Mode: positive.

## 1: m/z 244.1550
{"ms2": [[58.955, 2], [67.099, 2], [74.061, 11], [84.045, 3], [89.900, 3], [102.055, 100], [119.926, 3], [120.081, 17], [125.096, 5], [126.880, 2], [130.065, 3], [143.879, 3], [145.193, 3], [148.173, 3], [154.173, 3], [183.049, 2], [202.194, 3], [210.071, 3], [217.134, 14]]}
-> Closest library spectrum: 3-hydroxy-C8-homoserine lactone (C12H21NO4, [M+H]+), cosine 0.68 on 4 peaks; too weak to name it. Tentative formulas, best first: C12H22NO4+ (score 0.72, explains 50%). Under C12H22NO4+: fragments: 125.096 C8H13O+, 120.081 C8H10N+, 102.055 C4H8NO2+, 74.061 C3H8NO+. It comes off at 9.6 min.

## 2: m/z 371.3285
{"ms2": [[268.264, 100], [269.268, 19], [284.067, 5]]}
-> Ion formula probably C21H43N2O3+. A better scan would help confirm this. It comes off at 19.5 min.
Assigned peaks: 268.264 C17H34NO+

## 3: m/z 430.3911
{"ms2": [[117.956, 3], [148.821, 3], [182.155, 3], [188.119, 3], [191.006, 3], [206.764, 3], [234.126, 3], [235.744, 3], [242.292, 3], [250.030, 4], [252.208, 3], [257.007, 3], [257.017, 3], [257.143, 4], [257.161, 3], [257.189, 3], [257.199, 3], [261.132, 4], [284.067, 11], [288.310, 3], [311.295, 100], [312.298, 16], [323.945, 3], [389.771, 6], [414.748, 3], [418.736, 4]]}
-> Tentative formulas, best first: C25H52NO4+ (score 0.27, explains 35%). It comes off at 26.4 min.

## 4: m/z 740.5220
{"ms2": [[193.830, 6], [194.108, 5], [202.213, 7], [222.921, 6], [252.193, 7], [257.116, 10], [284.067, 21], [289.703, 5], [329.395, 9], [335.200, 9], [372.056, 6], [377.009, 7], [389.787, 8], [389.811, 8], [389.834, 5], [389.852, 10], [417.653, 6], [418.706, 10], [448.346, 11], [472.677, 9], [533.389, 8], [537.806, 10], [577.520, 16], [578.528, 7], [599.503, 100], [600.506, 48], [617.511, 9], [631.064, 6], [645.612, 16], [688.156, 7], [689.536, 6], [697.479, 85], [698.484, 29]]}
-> C39H76NNaO8P+; most likely C39H76NO8P as [M+Na]+. No structure assigned. It comes off at 33.1 min.
Assigned peaks: 697.479 C37H71NaO8P+ (C2H5N lost) | 617.511 C37H70NaO5+ | 599.503 C37H68NaO4+ | 335.200 C23H27O2+ | 252.193 C13H27NNaO2+

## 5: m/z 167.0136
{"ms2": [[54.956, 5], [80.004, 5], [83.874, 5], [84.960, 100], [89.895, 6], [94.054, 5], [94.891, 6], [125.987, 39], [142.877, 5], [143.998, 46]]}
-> Reads as inorganic or metal-containing ion. It comes off at 29.2 min.

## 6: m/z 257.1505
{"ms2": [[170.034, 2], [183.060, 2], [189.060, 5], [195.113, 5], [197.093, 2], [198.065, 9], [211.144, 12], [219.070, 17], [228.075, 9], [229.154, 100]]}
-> C12H21N2O4+; most likely C12H20N2O4 as [M+H]+. No structure assigned. It comes off at 3.4 min.
Assigned peaks: 229.154 C11H21N2O3+ (CO lost) | 211.144 C11H19N2O2+ (CH2O2 lost) | 195.113 C10H15N2O2+ (C2H6O2 lost)

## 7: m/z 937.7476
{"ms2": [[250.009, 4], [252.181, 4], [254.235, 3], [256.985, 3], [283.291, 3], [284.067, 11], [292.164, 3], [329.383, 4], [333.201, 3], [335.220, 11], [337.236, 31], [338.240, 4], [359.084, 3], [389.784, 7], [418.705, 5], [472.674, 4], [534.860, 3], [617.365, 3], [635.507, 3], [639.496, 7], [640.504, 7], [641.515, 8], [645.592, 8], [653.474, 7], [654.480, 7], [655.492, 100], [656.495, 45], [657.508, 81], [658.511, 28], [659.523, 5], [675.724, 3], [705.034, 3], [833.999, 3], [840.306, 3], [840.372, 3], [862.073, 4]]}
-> Ion formula probably C57H102NaO8+. It comes off at 32.2 min.
Assigned peaks: 659.523 C39H72NaO6+ | 655.492 C39H68NaO6+ | 653.474 C39H66NaO6+ | 639.496 C39H68NaO5+ | 337.236 C18H34NaO4+ | 335.220 C18H32NaO4+

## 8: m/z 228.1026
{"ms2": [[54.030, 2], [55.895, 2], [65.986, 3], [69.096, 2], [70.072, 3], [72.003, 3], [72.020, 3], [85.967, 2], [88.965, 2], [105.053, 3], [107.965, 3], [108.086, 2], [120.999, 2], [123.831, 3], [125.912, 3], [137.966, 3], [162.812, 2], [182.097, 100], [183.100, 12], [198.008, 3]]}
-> C14H14NO2+; most likely C14H13NO2 as [M+H]+. No structure assigned. It comes off at 15.1 min.
Assigned peaks: 182.097 C13H12N+ (CH2O2 lost)

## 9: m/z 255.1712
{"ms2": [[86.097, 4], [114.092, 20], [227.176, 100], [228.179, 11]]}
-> C13H23N2O3+; most likely C13H22N2O3 as [M+H]+. No structure assigned. It comes off at 11.2 min.
Assigned peaks: 227.176 C12H23N2O2+ (CO lost) | 114.092 C6H12NO+ | 86.097 C5H12N+

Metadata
Species named by the depositors: Actinobacteria
Project: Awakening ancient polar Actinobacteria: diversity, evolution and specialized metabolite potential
